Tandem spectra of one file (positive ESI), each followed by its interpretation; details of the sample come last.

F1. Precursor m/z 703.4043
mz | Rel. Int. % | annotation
703.4017 | 36 | precursor
671.3771 | 35 | C38H55O10+ loss of CH4O
631.3469 | 21 | C35H51O10+ loss of C4H8O
453.3356 | 44 | C30H45O3+
435.3253 | 50 | C30H43O2+
417.3152 | 12 | C30H41O+
365.2830 | 8 | C26H37O+
363.2675 | 10 | C26H35O+
253.1947 | 22 | C19H25+
219.0495 | 79 | C8H11O7+
201.1632 | 8 | C15H21+
201.0390 | 100 | C8H9O6+
187.1480 | 9 | C14H19+
171.0288 | 7 | C7H7O5+
161.1323 | 9 | C12H17+
159.1167 | 8 | C12H15+
149.0957 | 7 | C10H13O+
145.1008 | 12 | C11H13+
125.0960 | 11 | C8H13O+
115.0391 | 45 | C5H7O3+
107.0856 | 9 | C8H11+
105.0183 | 8 | C3H5O4+
97.0287 | 27 | C5H5O2+
95.0858 | 21 | C7H11+
87.0080 | 10 | C3H3O3+
85.0652 | 9 | C5H9O+
85.0288 | 24 | C4H5O2+
73.0654 | 19 | C4H9O+
What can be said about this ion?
C39H59O11+; most likely C39H58O11 as [M+H]+. No structure assigned. Confidence 0.71. It comes off at 8.0 min.

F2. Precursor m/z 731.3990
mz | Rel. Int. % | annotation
731.3992 | 23 | precursor
671.3774 | 10 | C38H55O10+ loss of C2H4O2
653.3679 | 10 | C38H53O9+ loss of C2H6O3
453.3357 | 23 | C30H45O3+
435.3250 | 27 | C30H43O2+
417.3145 | 14 | C30H41O+
399.2916 | 7 | C26H39O3+
381.2781 | 9 | C26H37O2+
253.1945 | 15 | C19H25+
219.0496 | 48 | C8H11O7+
201.1637 | 7 | C15H21+
201.0390 | 67 | C8H9O6+
171.0288 | 6 | C7H7O5+
161.1324 | 5 | C12H17+
149.0959 | 100 | C10H13O+
145.1008 | 8 | C11H13+
125.0960 | 6 | C8H13O+
123.1168 | 6 | C9H15+
121.1011 | 7 | 
121.0649 | 8 | C8H9O+
115.0391 | 30 | C5H7O3+
109.1014 | 7 | C8H13+
107.0857 | 12 | C8H11+
105.0184 | 7 | C3H5O4+
97.0287 | 21 | C5H5O2+
95.0858 | 16 | C7H11+
87.0080 | 6 | C3H3O3+
85.0288 | 19 | C4H5O2+
Identity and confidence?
Ion formula probably C40H59O12+. Confidence 0.75. It comes off at 8.0 min.

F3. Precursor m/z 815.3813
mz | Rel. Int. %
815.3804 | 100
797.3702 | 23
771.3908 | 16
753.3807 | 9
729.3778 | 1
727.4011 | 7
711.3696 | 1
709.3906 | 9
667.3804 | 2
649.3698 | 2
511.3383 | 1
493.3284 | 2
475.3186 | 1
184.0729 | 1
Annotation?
Neutral losses: H2O to 797.3702, CO2 to 771.3908. It comes off at 8.3 min.

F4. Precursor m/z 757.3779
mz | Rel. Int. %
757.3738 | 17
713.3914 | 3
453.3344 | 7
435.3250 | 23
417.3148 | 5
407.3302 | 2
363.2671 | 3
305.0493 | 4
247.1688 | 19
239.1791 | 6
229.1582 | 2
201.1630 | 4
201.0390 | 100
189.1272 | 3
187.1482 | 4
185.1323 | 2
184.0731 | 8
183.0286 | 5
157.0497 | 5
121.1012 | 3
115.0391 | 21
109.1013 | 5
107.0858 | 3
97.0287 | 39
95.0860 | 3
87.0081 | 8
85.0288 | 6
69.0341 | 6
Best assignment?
Ranked ion formulas (unconfirmed): C41H57O13+ 0.61; C34H62O16P+ 0.23. Top candidate: [M+H]+ of C41H56O13. Assuming C41H57O13+: peaks explained: 435.3250 C30H43O2+, 417.3148 C30H41O+, 305.0493 C11H13O10+, 247.1688 C16H23O2+, 239.1791 C18H23+, 201.0390 C8H9O6+, 187.1482 C14H19+, 183.0286 C8H7O5+, 157.0497 C7H9O4+, 115.0391 C5H7O3+, 109.1013 C8H13+, 97.0287 C5H5O2+, 87.0081 C3H3O3+, 85.0288 C4H5O2+, 69.0341 C4H5O+. It comes off at 8.3 min.

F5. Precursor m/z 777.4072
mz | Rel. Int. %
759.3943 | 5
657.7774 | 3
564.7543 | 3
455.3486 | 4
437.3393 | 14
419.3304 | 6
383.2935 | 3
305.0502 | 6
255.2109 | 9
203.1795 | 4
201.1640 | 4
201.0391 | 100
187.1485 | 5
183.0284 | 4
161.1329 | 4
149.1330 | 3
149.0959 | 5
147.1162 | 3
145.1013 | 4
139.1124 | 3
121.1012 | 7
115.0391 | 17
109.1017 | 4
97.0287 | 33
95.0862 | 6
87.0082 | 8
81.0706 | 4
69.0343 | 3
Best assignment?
Low-mass fragments fit 115.0391 C5H7O3+, 97.0287 C5H5O2+, 95.0862 C7H11+, 87.0082 C3H3O3+. It comes off at 8.5 min.

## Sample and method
Source: Actaea racemosa
Acquired on: Orbitrap Fusion
Run details: material: leaf; setting: botanical garden, adult live plants
Study: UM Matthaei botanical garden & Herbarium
Keywords: Plant peptides
